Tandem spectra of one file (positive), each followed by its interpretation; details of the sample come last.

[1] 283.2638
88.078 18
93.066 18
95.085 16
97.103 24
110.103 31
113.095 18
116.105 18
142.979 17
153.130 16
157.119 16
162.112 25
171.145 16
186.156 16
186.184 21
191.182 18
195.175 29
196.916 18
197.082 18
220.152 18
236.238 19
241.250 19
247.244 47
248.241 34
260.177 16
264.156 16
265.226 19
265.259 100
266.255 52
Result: Ion formula probably C18H35O2+. Much of the strong signal is not assigned to this ion. tR 623 s.

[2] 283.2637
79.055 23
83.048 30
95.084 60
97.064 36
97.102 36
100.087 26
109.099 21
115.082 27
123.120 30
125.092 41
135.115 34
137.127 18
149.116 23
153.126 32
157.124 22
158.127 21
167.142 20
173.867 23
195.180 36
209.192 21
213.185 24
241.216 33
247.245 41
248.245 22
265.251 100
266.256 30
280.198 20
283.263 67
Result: The ion is C18H35O2+. tR 624 s.

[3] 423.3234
81.069 1
85.099 1
97.099 1
98.983 1
107.085 1 C8H11+
123.118 2
125.096 1 C8H13O+
146.979 1
155.010 16
159.116 1 C12H15+
177.167 1
179.069 1
203.187 2
215.174 1
218.194 1
219.215 1
241.199 2
245.186 1 C15H26NaO+
247.205 2 C17H27O+
250.189 1
267.268 5 C18H35O+
297.280 1 C19H37O2+
311.313 1
377.345 1
386.350 1
421.234 1
421.275 5
423.324 100 C27H44NaO2+ (precursor)
Result: Ion formula probably C27H44NaO2+. Another ion of the same compound would help confirm this. tR 626 s.

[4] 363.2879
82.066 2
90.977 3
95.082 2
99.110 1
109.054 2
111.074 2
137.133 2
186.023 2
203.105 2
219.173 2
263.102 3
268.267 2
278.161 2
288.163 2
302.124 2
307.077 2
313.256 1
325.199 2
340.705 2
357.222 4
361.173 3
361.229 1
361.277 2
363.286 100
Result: Ion formula probably C21H40NaO3+. Another ion of the same compound would help confirm this. tR 622 s.

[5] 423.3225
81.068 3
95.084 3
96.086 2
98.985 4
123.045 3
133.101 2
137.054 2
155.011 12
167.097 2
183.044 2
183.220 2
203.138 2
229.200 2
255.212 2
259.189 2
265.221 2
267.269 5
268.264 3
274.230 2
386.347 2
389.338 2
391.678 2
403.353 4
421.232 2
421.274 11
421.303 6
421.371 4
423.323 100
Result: The ion is C27H44NaO2+. Another ion of the same compound would help confirm this. tR 625 s.

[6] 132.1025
86.096 98 C5H12N+ (CH2O2 lost)
87.097 5
90.054 3
90.947 6
113.964 13
132.102 100 C6H14NO2+ (precursor)
Result: [M+H]+ of C6H13NO2; a weak lead is Leucine, CC(C)CC(N)C(=O)O or something close to it. This scan alone may not settle the call. tR 630 s.
Possible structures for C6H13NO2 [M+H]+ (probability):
- Leucine, CC(C)CC(N)C(=O)O (56%)
- Isoleucine, CCC(C)C(N)C(=O)O (6%)
- other (38%)

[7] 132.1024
86.096 100 C5H12N+ (CH2O2 lost)
87.102 5
113.967 14
132.103 71 C6H14NO2+ (precursor)
Result: [M+H]+ of C6H13NO2; a weak lead is Leucine, CC(C)CC(N)C(=O)O or something close to it. tR 624 s.
Possible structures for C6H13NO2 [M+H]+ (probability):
- Leucine, CC(C)CC(N)C(=O)O (61%)
- Isoleucine, CCC(C)C(N)C(=O)O (7%)
- other (32%)

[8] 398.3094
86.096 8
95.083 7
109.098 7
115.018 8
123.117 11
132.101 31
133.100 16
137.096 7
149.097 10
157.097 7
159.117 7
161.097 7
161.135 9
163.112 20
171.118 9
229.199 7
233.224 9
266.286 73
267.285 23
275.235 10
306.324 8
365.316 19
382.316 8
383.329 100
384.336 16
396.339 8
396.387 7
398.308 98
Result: Small ions: 171.118 C13H15+, 159.117 C12H15+, 123.117 C9H15+, 86.096 C5H12N+. tR 626 s.

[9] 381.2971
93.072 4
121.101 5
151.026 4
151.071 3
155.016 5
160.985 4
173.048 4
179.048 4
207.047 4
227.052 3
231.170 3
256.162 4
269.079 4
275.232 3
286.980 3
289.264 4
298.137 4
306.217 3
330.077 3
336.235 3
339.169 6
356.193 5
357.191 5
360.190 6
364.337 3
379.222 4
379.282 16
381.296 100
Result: Ion formula probably C21H42NaO4+. This scan alone may not settle the call. tR 631 s.

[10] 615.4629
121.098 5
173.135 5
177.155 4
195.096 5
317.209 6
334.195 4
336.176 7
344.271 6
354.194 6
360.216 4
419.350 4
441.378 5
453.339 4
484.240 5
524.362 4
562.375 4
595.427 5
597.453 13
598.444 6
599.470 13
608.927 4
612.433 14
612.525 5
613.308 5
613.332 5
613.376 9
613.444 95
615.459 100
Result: Ion formula probably C36H64NaO6+. This scan alone may not settle the call. tR 626 s.

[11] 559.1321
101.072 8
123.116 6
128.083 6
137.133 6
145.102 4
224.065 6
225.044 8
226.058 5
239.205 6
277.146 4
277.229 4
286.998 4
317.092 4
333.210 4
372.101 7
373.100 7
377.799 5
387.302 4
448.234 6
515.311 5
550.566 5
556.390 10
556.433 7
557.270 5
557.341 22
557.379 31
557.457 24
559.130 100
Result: Small ions: 137.133 C10H17+, 123.116 C9H15+, 101.072 C4H9N2O+. tR 623 s.

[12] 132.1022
86.095 87 C5H12N+ (CH2O2 lost)
87.099 6
90.053 3
113.964 8
132.102 100 C6H14NO2+ (precursor)
Result: [M+H]+ of C6H13NO2; a weak lead is Leucine, CC(C)CC(N)C(=O)O or something close to it. This scan alone may not settle the call. tR 628 s.
Possible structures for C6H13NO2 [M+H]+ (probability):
- Leucine, CC(C)CC(N)C(=O)O (56%)
- Isoleucine, CCC(C)C(N)C(=O)O (6%)
- other (38%)

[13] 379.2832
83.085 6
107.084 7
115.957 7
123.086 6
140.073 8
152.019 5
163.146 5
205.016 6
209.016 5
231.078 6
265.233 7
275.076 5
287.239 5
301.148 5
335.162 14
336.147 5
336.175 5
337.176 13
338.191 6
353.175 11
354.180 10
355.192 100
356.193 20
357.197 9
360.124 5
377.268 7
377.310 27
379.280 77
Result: Ion formula probably C21H40NaO4+. This scan alone may not settle the call. Much of the strong signal is not assigned to this ion. tR 622 s.

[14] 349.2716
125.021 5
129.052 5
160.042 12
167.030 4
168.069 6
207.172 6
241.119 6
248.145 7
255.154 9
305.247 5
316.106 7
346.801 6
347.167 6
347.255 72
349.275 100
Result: Ion formula probably C22H37O3+. This scan alone may not settle the call. tR 630 s.

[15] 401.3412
95.086 3
109.100 4
133.105 4
145.106 3
159.118 5 C12H15+
171.138 5 C10H19O2+
177.126 3
247.243 4 C18H31+
267.285 4
275.241 8
365.319 7 C27H41+ (2 H2O lost)
366.324 4
381.313 4
383.332 94 C27H43O+ (H2O lost)
384.334 21
399.314 16
401.342 100 C27H45O2+ (precursor)
Result: Ion C27H45O2+, likely [M+H]+ of C27H44O2; structure open. tR 626 s.
Possible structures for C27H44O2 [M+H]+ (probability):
- alfacalcidol, C=C1C(=CC=C2CCCC3(C)C2CCC3C(C)CCCC(C)C)CC(O)CC1O (24%)
- 3beta-hydroxy-5-cholesten-26-al, CC(C=O)CCCC(C)C1CCC2C3CC=C4CC(O)CCC4(C)C3CCC12C (13%)
- cholesta-5,7-dien-3beta,25-diol, CC(CCCC(C)(C)O)C1CCC2C3=CC=C4CC(O)CCC4(C)C3CCC21C (8%)
- 7-alpha-hydroxy-4-cholesten-3-one, CC(C)CCCC(C)C1CCC2C3C(O)CC4=CC(=O)CCC4(C)C3CCC12C (4%)
- other (51%)

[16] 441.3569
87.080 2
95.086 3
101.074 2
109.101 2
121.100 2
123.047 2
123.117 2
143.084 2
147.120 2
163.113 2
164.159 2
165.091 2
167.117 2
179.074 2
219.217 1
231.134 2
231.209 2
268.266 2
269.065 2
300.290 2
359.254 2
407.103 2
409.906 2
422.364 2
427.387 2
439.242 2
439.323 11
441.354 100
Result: Small ions: 123.117 C9H15+, 109.101 C8H13+, 95.086 C7H11+. tR 629 s.

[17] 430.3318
103.055 4 C8H7+
120.081 68 C8H10N+
121.083 13
121.105 4
135.122 5
166.087 100 C9H12NO2+
167.089 10
180.108 3
327.766 3
422.071 4
427.359 5
428.256 4
428.372 9
430.333 37 C27H44NO3+ (precursor)
Result: The ion is C27H44NO3+. This scan alone may not settle the call. tR 622 s.

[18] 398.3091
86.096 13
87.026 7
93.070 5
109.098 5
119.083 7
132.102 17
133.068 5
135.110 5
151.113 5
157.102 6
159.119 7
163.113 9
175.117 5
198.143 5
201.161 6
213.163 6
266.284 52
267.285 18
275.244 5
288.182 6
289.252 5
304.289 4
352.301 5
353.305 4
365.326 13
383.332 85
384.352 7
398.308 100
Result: Small ions: 163.113 C11H15O+, 157.102 C12H13+, 151.113 C10H15O+, 93.070 C7H9+, 86.096 C5H12N+. Commonly read as 86.096 (leucine or isoleucine immonium), though other structures fit. tR 627 s.

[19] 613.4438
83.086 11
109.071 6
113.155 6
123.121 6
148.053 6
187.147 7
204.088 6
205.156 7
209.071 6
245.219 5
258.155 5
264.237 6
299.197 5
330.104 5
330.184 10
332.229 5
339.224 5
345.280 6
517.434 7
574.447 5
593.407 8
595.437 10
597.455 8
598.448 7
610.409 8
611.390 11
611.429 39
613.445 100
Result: Mass differences fit H2O to 595.437. Small ions: 83.086 C6H11+. tR 628 s.

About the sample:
Sample origin: Mus musculus
Acquired on: maXis
Preparation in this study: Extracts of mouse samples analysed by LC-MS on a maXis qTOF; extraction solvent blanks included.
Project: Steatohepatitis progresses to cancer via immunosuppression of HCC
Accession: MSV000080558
